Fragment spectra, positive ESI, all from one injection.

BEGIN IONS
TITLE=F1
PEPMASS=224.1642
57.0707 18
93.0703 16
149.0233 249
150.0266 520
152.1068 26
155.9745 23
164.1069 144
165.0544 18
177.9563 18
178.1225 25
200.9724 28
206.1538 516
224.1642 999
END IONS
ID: Composition C13H22NO2+; not identified further. Observed at 7.2 min.

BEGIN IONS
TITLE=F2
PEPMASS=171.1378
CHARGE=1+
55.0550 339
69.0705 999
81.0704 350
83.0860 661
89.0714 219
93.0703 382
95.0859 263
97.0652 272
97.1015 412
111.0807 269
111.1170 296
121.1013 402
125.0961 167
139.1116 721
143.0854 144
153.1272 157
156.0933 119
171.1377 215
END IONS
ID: A weak lead: FA 9:1 methyl ester, C10H18O2, [M+H]+. (p = 0.51). Observed at 7.2 min.
Annotated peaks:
- 55.0550 C4H7+ (C6H12O2 lost)
- 69.0705 C5H9+ (C5H10O2 lost)
- 81.0704 C6H9+ (C4H10O2 lost)
- 83.0860 C6H11+ (C4H8O2 lost)
- 93.0703 C7H9+ (C3H10O2 lost)
- 95.0859 C7H11+ (C3H8O2 lost)
- 97.0652 C6H9O+ (C4H10O lost)
- 97.1015 C7H13+ (C3H6O2 lost)
- 111.0807 C7H11O+ (C3H8O lost)
- 111.1170 C8H15+ (C2H4O2 lost)
- 121.1013 C9H13+ (CH6O2 lost)
- 125.0961 C8H13O+ (C2H6O lost)
- 139.1116 C9H15O+ (CH4O lost)
- 153.1272 C10H17O+ (H2O lost)
- 171.1377 C10H19O2+ precursor

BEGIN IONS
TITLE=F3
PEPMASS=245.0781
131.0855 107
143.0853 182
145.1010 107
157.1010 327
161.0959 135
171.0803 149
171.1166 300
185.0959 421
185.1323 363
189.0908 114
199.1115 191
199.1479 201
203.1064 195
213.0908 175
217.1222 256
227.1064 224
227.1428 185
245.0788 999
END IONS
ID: Best ion formula, uncertain: C12H14NaO4+. Observed at 8.0 min.

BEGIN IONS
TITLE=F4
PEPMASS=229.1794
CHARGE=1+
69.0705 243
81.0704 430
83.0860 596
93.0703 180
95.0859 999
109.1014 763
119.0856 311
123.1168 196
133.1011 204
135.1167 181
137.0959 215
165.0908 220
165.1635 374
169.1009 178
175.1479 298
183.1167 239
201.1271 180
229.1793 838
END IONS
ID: Likely formula C13H24O3 ([M+H]+, ion C13H25O3+). (p = 0.86). Observed at 8.1 min.
Annotated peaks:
- 69.0705 C5H9+ (C8H16O3 lost)
- 81.0704 C6H9+ (C7H16O3 lost)
- 83.0860 C6H11+ (C7H14O3 lost)
- 93.0703 C7H9+ (C6H16O3 lost)
- 95.0859 C7H11+ (C6H14O3 lost)
- 109.1014 C8H13+ (C5H12O3 lost)
- 119.0856 C9H11+ (C4H14O3 lost)
- 123.1168 C9H15+ (C4H10O3 lost)
- 133.1011 C10H13+ (C3H12O3 lost)
- 135.1167 C10H15+ (C3H10O3 lost)
- 165.1635 C12H21+ (CH2O2 + H2O lost)
- 175.1479 C13H19+ (3 H2O lost)
- 229.1793 C13H25O3+ precursor

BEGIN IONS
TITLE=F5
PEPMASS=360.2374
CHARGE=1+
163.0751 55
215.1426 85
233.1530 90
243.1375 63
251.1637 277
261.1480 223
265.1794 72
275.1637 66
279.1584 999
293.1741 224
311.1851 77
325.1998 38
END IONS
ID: Likely formula C18H30O6 ([M+NH4]+, ion C18H34NO6+). Observed at 8.3 min.

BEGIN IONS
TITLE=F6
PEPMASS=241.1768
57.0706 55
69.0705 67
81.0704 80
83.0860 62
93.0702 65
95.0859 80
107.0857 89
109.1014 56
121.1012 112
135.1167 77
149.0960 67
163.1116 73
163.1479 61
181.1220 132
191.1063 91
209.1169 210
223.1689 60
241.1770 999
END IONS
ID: No confident match or formula. Observed at 8.6 min.

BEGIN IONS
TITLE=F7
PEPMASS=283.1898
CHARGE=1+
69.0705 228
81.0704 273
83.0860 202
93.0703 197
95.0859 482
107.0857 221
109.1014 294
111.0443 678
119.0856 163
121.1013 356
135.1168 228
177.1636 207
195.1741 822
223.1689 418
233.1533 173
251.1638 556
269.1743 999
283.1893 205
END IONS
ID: Likely formula C16H26O4 ([M+H]+, ion C16H27O4+). (p = 0.86). Observed at 8.7 min.
Annotated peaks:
- 69.0705 C5H9+
- 81.0704 C6H9+
- 83.0860 C6H11+
- 93.0703 C7H9+ (C9H18O4 lost)
- 95.0859 C7H11+ (C9H16O4 lost)
- 107.0857 C8H11+ (C8H16O4 lost)
- 109.1014 C8H13+ (C8H14O4 lost)
- 111.0443 C6H7O2+ (C10H20O2 lost)
- 119.0856 C9H11+ (C7H16O4 lost)
- 121.1013 C9H13+ (C7H14O4 lost)
- 135.1168 C10H15+ (C6H12O4 lost)
- 177.1636 C13H21+ (C3H6O4 lost)
- 195.1741 C13H23O+ (C3H4O3 lost)
- 223.1689 C14H23O2+ (C2H4O2 lost)
- 233.1533 C15H21O2+ (CH6O2 lost)
- 251.1638 C15H23O3+ (CH4O lost)
- 269.1743 C15H25O4+ (CH2 lost)
- 283.1893 C16H27O4+ precursor

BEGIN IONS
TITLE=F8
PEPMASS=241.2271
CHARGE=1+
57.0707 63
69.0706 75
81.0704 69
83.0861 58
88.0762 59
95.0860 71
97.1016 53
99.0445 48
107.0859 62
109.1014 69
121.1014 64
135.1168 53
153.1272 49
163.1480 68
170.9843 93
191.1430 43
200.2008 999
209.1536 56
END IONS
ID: Best ion formula, uncertain: C14H29N2O+. (p = 0.55). Observed at 9.4 min.
Annotated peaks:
- 57.0707 C4H9+ (C10H20N2O lost)
- 69.0706 C5H9+ (C9H20N2O lost)
- 81.0704 C6H9+ (C8H20N2O lost)
- 83.0861 C6H11+ (C8H18N2O lost)
- 88.0762 C4H10NO+ (C10H19N lost)
- 95.0860 C7H11+ (C7H18N2O lost)
- 97.1016 C7H13+ (C7H16N2O lost)
- 107.0859 C8H11+ (C6H18N2O lost)
- 109.1014 C8H13+ (C6H16N2O lost)
- 121.1014 C9H13+ (C5H16N2O lost)
- 153.1272 C10H17O+ (C4H12N2 lost)
- 163.1480 C12H19+ (C2H10N2O lost)
- 200.2008 C12H26NO+ (C2H3N lost)

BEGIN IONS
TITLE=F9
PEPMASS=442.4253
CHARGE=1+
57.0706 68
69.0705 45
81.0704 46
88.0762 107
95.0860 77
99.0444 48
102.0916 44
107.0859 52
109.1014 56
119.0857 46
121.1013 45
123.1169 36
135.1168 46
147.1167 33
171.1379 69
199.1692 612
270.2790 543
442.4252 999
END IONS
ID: Best ion formula, uncertain: C27H56NO3+. (p = 0.79). Observed at 9.7 min.
Annotated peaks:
- 57.0706 C4H9+
- 69.0705 C5H9+
- 81.0704 C6H9+
- 88.0762 C4H10NO+
- 95.0860 C7H11+
- 99.0444 C5H7O2+
- 102.0916 C5H12NO+
- 107.0859 C8H11+
- 109.1014 C8H13+
- 119.0857 C9H11+
- 121.1013 C9H13+
- 123.1169 C9H15+
- 135.1168 C10H15+
- 147.1167 C11H15+
- 171.1379 C10H19O2+
- 199.1692 C12H23O2+
- 270.2790 C17H36NO+ (C10H20O2 lost)
- 442.4252 C27H56NO3+ precursor

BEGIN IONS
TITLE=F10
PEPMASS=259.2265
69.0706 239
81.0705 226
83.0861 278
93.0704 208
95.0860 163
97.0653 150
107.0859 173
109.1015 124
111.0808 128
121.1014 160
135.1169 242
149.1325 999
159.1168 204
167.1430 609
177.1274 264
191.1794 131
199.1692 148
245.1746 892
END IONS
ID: Likely formula C15H30O3 ([M+H]+, ion C15H31O3+). Some main peaks are unassigned, so the spectrum may be mixed. Observed at 9.7 min.

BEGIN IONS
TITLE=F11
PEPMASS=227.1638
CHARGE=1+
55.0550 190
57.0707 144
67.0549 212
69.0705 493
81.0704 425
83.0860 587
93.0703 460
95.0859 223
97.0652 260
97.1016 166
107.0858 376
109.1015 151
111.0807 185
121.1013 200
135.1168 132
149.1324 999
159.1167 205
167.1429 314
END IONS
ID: Likely formula C13H22O3 ([M+H]+, ion C13H23O3+). Class: Fatty Acyls. (p = 0.76). Observed at 9.8 min.
Annotated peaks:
- 55.0550 C4H7+ (C9H16O3 lost)
- 57.0707 C4H9+ (C9H14O3 lost)
- 67.0549 C5H7+ (C8H16O3 lost)
- 69.0705 C5H9+ (C8H14O3 lost)
- 81.0704 C6H9+ (C7H14O3 lost)
- 83.0860 C6H11+ (C7H12O3 lost)
- 93.0703 C7H9+ (C6H14O3 lost)
- 95.0859 C7H11+ (C6H12O3 lost)
- 97.0652 C6H9O+ (C7H14O2 lost)
- 97.1016 C7H13+ (C6H10O3 lost)
- 107.0858 C8H11+ (C5H12O3 lost)
- 109.1015 C8H13+ (C5H10O3 lost)
- 111.0807 C7H11O+ (C6H12O2 lost)
- 121.1013 C9H13+ (C4H10O3 lost)
- 135.1168 C10H15+ (C3H8O3 lost)
- 149.1324 C11H17+ (C2H6O3 lost)
- 159.1167 C12H15+ (CH8O3 lost)
- 167.1429 C11H19O+ (C2H4O2 lost)

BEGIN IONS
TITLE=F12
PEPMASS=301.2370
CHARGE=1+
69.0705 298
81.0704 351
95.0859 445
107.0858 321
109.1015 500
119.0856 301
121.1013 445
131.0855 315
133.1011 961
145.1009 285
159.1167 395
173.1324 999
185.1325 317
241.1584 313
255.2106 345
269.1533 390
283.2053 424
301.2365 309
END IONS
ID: Likely formula C17H32O4 ([M+H]+, ion C17H33O4+). (p = 0.84). Observed at 10.2 min.
Annotated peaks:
- 69.0705 C5H9+
- 81.0704 C6H9+
- 95.0859 C7H11+
- 107.0858 C8H11+ (C9H22O4 lost)
- 109.1015 C8H13+ (C9H20O4 lost)
- 119.0856 C9H11+ (C8H22O4 lost)
- 121.1013 C9H13+ (C8H20O4 lost)
- 131.0855 C10H11+ (C7H22O4 lost)
- 133.1011 C10H13+ (C7H20O4 lost)
- 145.1009 C11H13+ (C6H20O4 lost)
- 159.1167 C12H15+ (C5H18O4 lost)
- 185.1325 C14H17+ (C3H16O4 lost)
- 301.2365 C17H33O4+ precursor

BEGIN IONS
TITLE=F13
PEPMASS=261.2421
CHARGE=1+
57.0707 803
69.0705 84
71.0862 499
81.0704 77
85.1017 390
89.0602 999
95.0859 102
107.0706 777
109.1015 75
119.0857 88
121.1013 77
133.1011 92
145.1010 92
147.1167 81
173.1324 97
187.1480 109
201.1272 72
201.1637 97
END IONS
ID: Likely 2-(2-undecoxyethoxy)ethanol, CCCCCCCCCCCOCCOCCO or a close isomer (C15H32O3, [M+H]+). Class: Organooxygen compounds. (p = 0.70). Observed at 10.2 min.
Annotated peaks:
- 57.0707 C4H9+
- 69.0705 C5H9+ (C10H24O3 lost)
- 71.0862 C5H11+ (C10H22O3 lost)
- 81.0704 C6H9+ (C9H24O3 lost)
- 85.1017 C6H13+ (C9H20O3 lost)
- 95.0859 C7H11+ (C8H22O3 lost)
- 107.0706 C4H11O3+ (C11H22 lost)
- 109.1015 C8H13+ (C7H20O3 lost)
- 121.1013 C9H13+ (C6H20O3 lost)
Chance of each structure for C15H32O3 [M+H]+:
- 0.70 2-(2-undecoxyethoxy)ethanol, CCCCCCCCCCCOCCOCCO
- 0.30 something else

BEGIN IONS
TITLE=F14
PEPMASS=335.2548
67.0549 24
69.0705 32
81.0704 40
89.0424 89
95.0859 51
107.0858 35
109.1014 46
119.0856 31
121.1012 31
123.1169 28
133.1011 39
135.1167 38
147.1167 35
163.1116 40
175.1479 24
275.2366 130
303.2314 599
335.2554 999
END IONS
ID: Composition C19H36NaO3+; not identified further. This ion alone may not settle the call. Observed at 10.6 min.

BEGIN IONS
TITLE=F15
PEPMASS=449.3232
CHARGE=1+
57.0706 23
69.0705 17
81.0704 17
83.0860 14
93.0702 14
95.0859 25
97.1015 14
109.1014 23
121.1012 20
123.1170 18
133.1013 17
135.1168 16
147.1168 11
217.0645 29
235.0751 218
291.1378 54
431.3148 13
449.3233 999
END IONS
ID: Composition C25H46NaO5+; not identified further. This ion alone may not settle the call. Observed at 10.9 min.

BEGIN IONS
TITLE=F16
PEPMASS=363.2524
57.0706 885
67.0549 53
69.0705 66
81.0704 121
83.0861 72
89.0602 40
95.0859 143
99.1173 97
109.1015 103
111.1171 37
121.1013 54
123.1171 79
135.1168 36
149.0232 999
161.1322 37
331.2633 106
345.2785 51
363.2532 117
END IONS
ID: [M+H]+ of C22H34O4; a weak lead is Diheptyl phthalate, CCCCCCCOC(=O)c1ccccc1C(=O)OCCCCCCC or something close to it. Class: Benzene and substituted derivatives. (p = 0.61). Observed at 11.2 min.
Annotated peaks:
- 57.0706 C4H9+
- 67.0549 C5H7+
- 69.0705 C5H9+
- 81.0704 C6H9+
- 83.0861 C6H11+
- 95.0859 C7H11+
- 99.1173 C7H15+
- 109.1015 C8H13+
- 121.1013 C9H13+
- 123.1171 C9H15+
- 149.0232 C8H5O3+
- 363.2532 C22H35O4+ precursor
Chance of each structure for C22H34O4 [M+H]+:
- 0.30 Diisoheptyl phthalate, CC(C)CCCCOC(=O)c1ccccc1C(=O)OCCCCC(C)C
- 0.13 Diheptyl phthalate, CCCCCCCOC(=O)c1ccccc1C(=O)OCCCCCCC
- 0.08 bis(4,4-dimethylpentyl) benzene-1,2-dicarboxylate, CC(C)(C)CCCOC(=O)c1ccccc1C(=O)OCCCC(C)(C)C
- 0.05 bis(2-ethylpentyl) benzene-1,2-dicarboxylate, CCCC(CC)COC(=O)c1ccccc1C(=O)OCC(CC)CCC
- 0.05 bis(4-methylhexyl) benzene-1,2-dicarboxylate, CCC(C)CCCOC(=O)c1ccccc1C(=O)OCCCC(C)CC
- 0.39 something else

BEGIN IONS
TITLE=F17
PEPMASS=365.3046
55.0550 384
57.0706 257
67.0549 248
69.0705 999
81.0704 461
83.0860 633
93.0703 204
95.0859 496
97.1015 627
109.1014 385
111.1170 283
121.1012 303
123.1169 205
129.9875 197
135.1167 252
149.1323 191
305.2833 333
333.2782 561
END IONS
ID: A weak lead: FA 22:2;O2 methyl ester, C23H42O4, [M+H-H2O]+. (p = 0.54). Observed at 11.3 min.
Annotated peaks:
- 55.0550 C4H7+
- 57.0706 C4H9+
- 67.0549 C5H7+
- 69.0705 C5H9+
- 81.0704 C6H9+
- 83.0860 C6H11+
- 93.0703 C7H9+
- 95.0859 C7H11+
- 97.1015 C7H13+
- 109.1014 C8H13+
- 111.1170 C8H15+
- 121.1012 C9H13+
- 123.1169 C9H15+
- 135.1167 C10H15+
- 149.1323 C11H17+

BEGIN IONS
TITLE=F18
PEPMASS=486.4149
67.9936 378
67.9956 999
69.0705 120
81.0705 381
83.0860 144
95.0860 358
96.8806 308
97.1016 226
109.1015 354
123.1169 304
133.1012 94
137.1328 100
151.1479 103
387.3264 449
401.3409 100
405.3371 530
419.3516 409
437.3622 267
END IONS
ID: Fragments with one fitting formula: 137.1328 C10H17+, 133.1012 C10H13+, 123.1169 C9H15+, 109.1015 C8H13+, 97.1016 C7H13+, 95.0860 C7H11+, 83.0860 C6H11+, 81.0705 C6H9+. Observed at 11.6 min.

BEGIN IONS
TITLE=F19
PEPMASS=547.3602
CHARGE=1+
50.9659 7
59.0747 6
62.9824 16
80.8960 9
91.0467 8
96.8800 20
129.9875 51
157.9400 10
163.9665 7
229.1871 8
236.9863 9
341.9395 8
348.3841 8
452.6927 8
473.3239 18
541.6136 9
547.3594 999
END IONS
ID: Best ion formula, uncertain: C27H56KO8+. This ion alone may not settle the call. Observed at 11.8 min.

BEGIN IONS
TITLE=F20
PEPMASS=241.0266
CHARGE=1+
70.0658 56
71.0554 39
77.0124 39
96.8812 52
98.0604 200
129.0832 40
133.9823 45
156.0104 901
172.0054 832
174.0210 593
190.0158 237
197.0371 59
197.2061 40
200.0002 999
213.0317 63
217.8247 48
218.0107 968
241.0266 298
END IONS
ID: Likely iron adduct ion: FeC8H13N2O3+. (p = 0.56). Observed at 12.3 min.

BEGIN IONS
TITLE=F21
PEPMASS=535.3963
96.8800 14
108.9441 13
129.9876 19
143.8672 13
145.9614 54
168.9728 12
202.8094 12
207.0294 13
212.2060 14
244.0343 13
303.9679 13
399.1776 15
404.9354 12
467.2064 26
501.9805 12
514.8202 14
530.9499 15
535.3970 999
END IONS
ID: Composition C30H56NaO6+; not identified further. This ion alone may not settle the call. Observed at 12.4 min.

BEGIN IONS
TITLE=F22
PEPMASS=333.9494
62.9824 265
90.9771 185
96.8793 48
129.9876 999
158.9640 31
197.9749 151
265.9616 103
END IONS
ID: Reads as inorganic or metal-containing ion. (p = 0.80). Observed at 12.6 min.

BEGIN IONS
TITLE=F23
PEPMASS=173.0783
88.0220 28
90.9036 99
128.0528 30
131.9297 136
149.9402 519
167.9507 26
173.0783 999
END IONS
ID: Best ion formula, uncertain: C6H14NaO4+. Observed at 12.7 min.

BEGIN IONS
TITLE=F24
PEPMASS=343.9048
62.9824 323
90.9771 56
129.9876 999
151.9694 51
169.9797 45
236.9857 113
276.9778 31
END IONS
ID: Reads as inorganic or metal-containing ion. (p = 0.80). Observed at 12.8 min.

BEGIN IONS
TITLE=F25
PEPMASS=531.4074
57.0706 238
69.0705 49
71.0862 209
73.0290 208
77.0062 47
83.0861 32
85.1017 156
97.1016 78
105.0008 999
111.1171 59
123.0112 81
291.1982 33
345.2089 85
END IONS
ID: Likely CCCCCCCCCCCCOC(=O)CCSCCC(=O)OCCCCCCC(O)CCCCC or a close isomer (C30H58O5S, [M+H]+). Class: Carboxylic acids and derivatives. (p = 0.87). Observed at 13.3 min.
Annotated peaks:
- 57.0706 C4H9+
- 69.0705 C5H9+
- 71.0862 C5H11+
- 73.0290 C3H5O2+
- 77.0062 C2H5OS+
- 85.1017 C6H13+
- 97.1016 C7H13+
- 105.0008 C3H5O2S+
- 111.1171 C8H15+
- 123.0112 C3H7O3S+
Chance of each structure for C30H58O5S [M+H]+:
- 0.30 Didodecyl 3,3'-sulphinylbispropionate, CCCCCCCCCCCCOC(=O)CC[S+]([O-])CCC(=O)OCCCCCCCCCCCC
- 0.05 CCCCCCCCCCCCOC(=O)CCSCCC(=O)OCCCCCCC(O)CCCCC
- 0.04 CCCCCCCCCCCCOC(=O)CCSCC(O)C(=O)OCCCCCCCCCCCC
- 0.03 CC(C)CCCCCCCCCOC(=O)CC[S+]([O-])CCC(=O)OCCCCCCCCCC(C)C (in silico)
- 0.03 CCCCCCCCCCCCOC(=O)CCSCCC(=O)OCCCCCCCCCCCCO (in silico)
- 0.55 something else

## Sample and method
Source given for the study: environmental samples
This injection: material: marine dissolved organic matter, PPL extract; method: laboratory 9; extract: PPL solid-phase extraction
Title: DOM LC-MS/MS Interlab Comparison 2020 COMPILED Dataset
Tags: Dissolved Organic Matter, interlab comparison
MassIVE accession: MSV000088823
